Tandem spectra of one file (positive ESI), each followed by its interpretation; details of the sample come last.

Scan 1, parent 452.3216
331.152 100
155.070 90 C8H11O3+
449.290 59
105.034 45 C7H5O+
163.133 36 C8H19O3+
145.123 35 C8H17O2+
163.075 33 C10H11O2+
450.289 30
157.087 28 C8H13O3+
173.080 24 C8H13O4+
332.158 22
111.045 20 C6H7O2+
149.060 19 C9H9O2+
89.060 19 C4H9O2+
150.066 16
317.195 14
156.073 14
217.107 14 C10H17O5+
285.069 13
149.093 11
261.129 11
318.200 10
Interpretation: Composition C22H46NO8+; not identified further. A better scan would help confirm this. Eluted at 6.7 min.

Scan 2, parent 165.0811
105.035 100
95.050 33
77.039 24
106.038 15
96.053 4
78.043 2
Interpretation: Best ion formula, uncertain: C10H11O2+. The selected precursor is its M+2 isotope peak. Eluted at 6.8 min.

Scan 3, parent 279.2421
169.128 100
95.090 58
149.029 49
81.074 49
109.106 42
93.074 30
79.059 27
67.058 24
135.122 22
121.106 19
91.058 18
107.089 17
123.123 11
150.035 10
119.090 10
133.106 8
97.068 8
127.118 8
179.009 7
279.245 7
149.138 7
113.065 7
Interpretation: No formula scored well. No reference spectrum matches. Eluted at 7.1 min.

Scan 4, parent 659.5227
133.088 100
177.115 53
89.062 45
641.493 25
221.142 15
659.523 13 precursor
85.103 12 C6H13+
642.496 12
459.286 11
315.295 9
271.268 9
127.150 8 C9H19+
183.214 8
113.134 8 C8H17+
134.092 7
117.093 7 C6H13O2+
111.120 6
265.168 5 C12H25O6+
99.119 5 C7H15+
227.242 5
131.072 4 C6H11O3+
178.119 4
Interpretation: Best ion formula, uncertain: C39H72NaO6+. The call may need more than this one scan. Eluted at 7.3 min.

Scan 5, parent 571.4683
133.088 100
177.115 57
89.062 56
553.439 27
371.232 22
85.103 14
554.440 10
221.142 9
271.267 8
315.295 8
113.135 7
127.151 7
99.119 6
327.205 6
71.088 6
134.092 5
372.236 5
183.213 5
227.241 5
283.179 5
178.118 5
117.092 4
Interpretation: By mass alone: 127.151 C9H19+, 113.135 C8H17+, 99.119 C7H15+, 89.062 C4H9O2+, 85.103 C6H13+. Possible markers: 89.062 (polyethylene glycol unit). No formula scored well. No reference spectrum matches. Eluted at 7.4 min.

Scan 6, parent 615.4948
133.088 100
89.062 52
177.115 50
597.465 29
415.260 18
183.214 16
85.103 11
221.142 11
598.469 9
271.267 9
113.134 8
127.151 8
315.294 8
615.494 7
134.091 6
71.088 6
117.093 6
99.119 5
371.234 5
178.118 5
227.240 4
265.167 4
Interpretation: Ranked ion formulas (unconfirmed): C34H67N2O7+, score 0.70. If C34H67N2O7+: assigned ions: 271.267 C17H35O2+, 265.167 C12H25O6+, 227.240 C15H31O+, 117.093 C6H13O2+, 113.134 C8H17+, 99.119 C7H15+, 85.103 C6H13+, 71.088 C5H11+. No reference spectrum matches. Eluted at 7.4 min.

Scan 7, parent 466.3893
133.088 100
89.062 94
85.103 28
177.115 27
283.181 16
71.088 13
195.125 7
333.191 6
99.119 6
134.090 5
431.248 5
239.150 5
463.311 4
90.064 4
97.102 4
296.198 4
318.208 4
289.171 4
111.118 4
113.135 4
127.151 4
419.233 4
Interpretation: By mass alone: 99.119 C7H15+, 89.062 C4H9O2+, 85.103 C6H13+. Possible markers: 89.062 (polyethylene glycol unit). No formula scored well. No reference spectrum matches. Eluted at 7.4 min.

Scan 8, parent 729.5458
133.088 100 C6H13O3+
89.062 59 C4H9O2+
177.115 48
695.412 14
183.214 13
85.103 11 C6H13+
134.092 9
117.092 8 C6H13O2+
221.143 8
87.045 6 C4H7O2+
271.268 6
175.100 6
127.149 6 C9H19+
384.252 6
131.073 5 C6H11O3+
113.135 5 C8H17+
227.241 5
696.417 5
315.294 5 C19H39O3+
729.545 4 precursor
90.065 4
71.087 4
Interpretation: Best ion formula, uncertain: C37H77O13+. Another ion of the same compound would help confirm this. Eluted at 7.4 min.

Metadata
Species: Homo sapiens
MS platform: maXis
Preparation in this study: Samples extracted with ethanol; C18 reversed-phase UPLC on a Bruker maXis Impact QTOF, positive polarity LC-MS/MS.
Method: C18 RP-UPLC maXis Impact positive mode
Clinical group: healthy late preterm infant
Material: oral cavity swab
Tags: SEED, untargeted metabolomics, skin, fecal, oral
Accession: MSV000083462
